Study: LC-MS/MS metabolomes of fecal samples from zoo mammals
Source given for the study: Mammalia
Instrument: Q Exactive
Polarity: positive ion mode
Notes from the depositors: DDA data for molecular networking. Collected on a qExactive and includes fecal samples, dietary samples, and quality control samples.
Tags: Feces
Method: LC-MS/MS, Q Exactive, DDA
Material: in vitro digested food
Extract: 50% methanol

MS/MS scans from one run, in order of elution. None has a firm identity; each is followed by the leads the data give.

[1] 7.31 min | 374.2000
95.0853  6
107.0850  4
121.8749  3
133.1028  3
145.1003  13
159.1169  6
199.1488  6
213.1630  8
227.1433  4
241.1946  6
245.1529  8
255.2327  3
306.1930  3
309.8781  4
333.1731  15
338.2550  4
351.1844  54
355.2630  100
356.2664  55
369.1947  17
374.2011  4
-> Small ions: 159.1169 C12H15+, 95.0853 C7H11+.

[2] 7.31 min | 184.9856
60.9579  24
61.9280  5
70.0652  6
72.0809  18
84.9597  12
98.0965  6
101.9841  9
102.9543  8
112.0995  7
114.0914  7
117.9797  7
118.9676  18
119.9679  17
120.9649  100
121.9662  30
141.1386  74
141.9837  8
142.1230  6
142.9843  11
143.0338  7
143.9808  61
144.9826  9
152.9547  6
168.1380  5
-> Reads as inorganic or metal-containing ion. Confidence 0.80.

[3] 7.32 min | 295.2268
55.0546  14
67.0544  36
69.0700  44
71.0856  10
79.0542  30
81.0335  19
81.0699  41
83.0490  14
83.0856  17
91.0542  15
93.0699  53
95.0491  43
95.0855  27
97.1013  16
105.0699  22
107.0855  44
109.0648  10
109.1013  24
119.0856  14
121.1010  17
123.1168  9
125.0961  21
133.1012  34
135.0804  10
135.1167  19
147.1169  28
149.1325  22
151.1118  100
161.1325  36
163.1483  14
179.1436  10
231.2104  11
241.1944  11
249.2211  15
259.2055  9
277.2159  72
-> Mass differences fit H2O to 277.2159, CH2O2 to 249.2211, 3 H2O to 241.1944, CH2O2 + H2O to 231.2104. Ion C18H31O3+, likely [M+H]+ of C18H30O3; structure open. Likely class: Fatty Acyls. Confidence 0.99.

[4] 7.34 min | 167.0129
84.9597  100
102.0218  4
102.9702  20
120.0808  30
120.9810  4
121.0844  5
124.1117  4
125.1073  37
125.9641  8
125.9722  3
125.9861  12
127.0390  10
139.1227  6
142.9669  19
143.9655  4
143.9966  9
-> Reads as inorganic or metal-containing ion. A better scan would help confirm this. Confidence 0.78.

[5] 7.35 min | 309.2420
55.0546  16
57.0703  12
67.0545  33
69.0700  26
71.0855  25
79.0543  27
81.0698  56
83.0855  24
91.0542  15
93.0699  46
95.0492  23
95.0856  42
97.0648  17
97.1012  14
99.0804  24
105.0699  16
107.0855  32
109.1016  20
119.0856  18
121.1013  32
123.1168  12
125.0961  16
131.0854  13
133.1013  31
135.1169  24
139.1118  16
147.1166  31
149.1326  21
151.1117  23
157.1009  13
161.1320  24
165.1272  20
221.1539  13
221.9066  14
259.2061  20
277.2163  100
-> Mass differences fit CH4O to 277.2163. Probably FA 18:3;O methyl ester, C19H32O3, as [M+H]+. Confidence 0.73.

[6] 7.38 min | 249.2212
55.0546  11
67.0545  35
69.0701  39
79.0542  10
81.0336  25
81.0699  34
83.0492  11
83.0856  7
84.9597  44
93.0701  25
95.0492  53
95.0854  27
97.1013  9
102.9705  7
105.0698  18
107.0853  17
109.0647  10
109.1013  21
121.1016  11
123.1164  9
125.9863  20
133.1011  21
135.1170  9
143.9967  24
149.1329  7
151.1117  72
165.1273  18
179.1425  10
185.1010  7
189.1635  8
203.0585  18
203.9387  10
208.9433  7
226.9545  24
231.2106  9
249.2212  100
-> Mass differences fit H2O to 231.2106. Tentative composition C17H29O+. Confidence 0.89.

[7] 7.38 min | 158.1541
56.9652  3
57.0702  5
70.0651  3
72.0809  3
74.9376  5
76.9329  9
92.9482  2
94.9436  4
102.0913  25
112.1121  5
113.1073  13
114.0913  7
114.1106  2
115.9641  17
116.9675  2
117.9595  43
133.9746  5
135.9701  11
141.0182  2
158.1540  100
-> Mass differences fit C2H6O to 112.1121, C4H8 to 102.0913. Tentative composition C9H20NO+. The call may need more than this one scan.

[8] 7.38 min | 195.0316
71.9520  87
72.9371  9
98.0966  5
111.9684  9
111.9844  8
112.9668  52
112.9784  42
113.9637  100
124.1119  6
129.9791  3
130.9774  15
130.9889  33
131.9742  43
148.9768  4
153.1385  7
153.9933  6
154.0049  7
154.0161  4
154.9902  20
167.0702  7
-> Reads as inorganic or metal-containing ion. Confidence 0.80.
